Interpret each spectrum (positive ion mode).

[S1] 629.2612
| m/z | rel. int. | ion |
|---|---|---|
| 105.032 | 45 | C7H5O+ |
| 123.041 | 24 |  |
| 137.059 | 59 | C8H9O2+ |
| 163.075 | 24 | C10H11O2+ |
| 249.072 | 31 | C13H13O5+ |
| 267.084 | 98 | C13H15O6+ |
| 268.087 | 30 |  |
| 295.132 | 38 | C19H19O3+ |
| 327.158 | 100 | C20H23O4+ |
| 345.167 | 36 | C20H25O5+ |
ID: Tentative composition C33H41O12+. Elutes at 234 s.

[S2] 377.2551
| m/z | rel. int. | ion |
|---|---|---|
| 91.051 | 11 |  |
| 125.095 | 25 | C8H13O+ |
| 143.105 | 32 | C8H15O2+ |
| 161.134 | 15 |  |
| 195.120 | 10 | C8H19O5+ |
| 217.141 | 62 | C11H21O4+ |
| 267.192 | 15 | C16H27O3+ |
| 359.241 | 100 | C19H35O6+ |
| 360.247 | 32 |  |
| 361.237 | 12 |  |
ID: Tentative composition C19H37O7+. Elutes at 236 s.

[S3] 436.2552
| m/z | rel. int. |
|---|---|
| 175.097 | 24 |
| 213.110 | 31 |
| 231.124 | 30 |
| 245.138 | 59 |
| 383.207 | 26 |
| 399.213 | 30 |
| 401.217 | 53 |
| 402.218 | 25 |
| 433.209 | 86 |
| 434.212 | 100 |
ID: The ion is C20H38NO9+. A better scan would help confirm this. Elutes at 241 s.

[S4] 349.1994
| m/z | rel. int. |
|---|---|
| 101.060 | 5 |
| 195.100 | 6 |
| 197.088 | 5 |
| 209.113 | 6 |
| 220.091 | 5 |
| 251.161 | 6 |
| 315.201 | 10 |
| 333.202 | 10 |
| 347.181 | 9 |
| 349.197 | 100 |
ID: Tentative composition C18H30NaO5+. This ion alone may not settle the call. Elutes at 241 s.

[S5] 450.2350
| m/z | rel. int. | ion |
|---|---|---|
| 111.043 | 3 |  |
| 113.059 | 4 | C6H9O2+ |
| 155.069 | 13 | C8H11O3+ |
| 156.072 | 4 |  |
| 199.092 | 2 |  |
| 227.129 | 2 |  |
| 433.205 | 100 | C20H33O10+ |
| 434.209 | 27 |  |
| 435.210 | 8 |  |
| 450.234 | 8 | C20H36NO10+ (precursor) |
ID: Tentatively 1,4,7,14,17,20-hexaoxacyclohexacosane-8,13,21,26-tetrone, O=C1CCCCC(=O)OCCOCCOC(=O)CCCCC(=O)OCCOCCO1 (C20H32O10, [M+NH4]+). Elutes at 242 s.
Possible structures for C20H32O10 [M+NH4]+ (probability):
  1,4,7,14,17,20-hexaoxacyclohexacosane-8,13,21,26-tetrone, O=C1CCCCC(=O)OCCOCCOC(=O)CCCCC(=O)OCCOCCO1, p=0.51
  C1COC2COC3C(COC23)OCCOCCOC2COC3C(COC23)OCCO1, p=0.09
  not listed, p=0.40

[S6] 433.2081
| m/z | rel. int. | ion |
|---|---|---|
| 111.042 | 19 | C6H7O2+ |
| 155.068 | 22 | C8H11O3+ |
| 171.100 | 16 | C9H15O3+ |
| 227.127 | 100 | C12H19O4+ |
| 245.136 | 17 | C12H21O5+ |
| 383.206 | 22 |  |
| 389.179 | 24 | C18H29O9+ |
| 401.215 | 59 |  |
| 413.217 | 65 |  |
| 433.207 | 98 | C20H33O10+ (precursor) |
ID: Tentatively 1,4,7,14,17,20-hexaoxacyclohexacosane-8,13,21,26-tetrone, O=C1CCCCC(=O)OCCOCCOC(=O)CCCCC(=O)OCCOCCO1 (C20H32O10, [M+H]+). Class: Carboxylic acids and derivatives. A better scan would help confirm this. Elutes at 243 s.
Possible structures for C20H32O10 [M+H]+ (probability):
  1,4,7,14,17,20-hexaoxacyclohexacosane-8,13,21,26-tetrone, O=C1CCCCC(=O)OCCOCCOC(=O)CCCCC(=O)OCCOCCO1, p=0.56
  not listed, p=0.44

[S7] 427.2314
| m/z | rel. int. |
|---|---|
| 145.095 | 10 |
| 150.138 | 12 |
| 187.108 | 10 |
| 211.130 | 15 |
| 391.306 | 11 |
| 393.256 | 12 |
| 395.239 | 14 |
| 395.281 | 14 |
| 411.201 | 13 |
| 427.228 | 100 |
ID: The ion is C20H36NaO8+. This ion alone may not settle the call. Elutes at 245 s.

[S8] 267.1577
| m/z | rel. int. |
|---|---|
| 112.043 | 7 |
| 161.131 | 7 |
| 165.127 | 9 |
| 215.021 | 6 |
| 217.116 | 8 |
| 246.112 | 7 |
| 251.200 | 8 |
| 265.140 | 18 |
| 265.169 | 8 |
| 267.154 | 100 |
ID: Tentative composition C15H23O4+. A better scan would help confirm this. Elutes at 246 s.

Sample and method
Organism or sample type: Homo sapiens
Instrument: maXis
Preparation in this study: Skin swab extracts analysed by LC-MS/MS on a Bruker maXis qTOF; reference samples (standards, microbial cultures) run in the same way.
Sample: material: skin swab
Study: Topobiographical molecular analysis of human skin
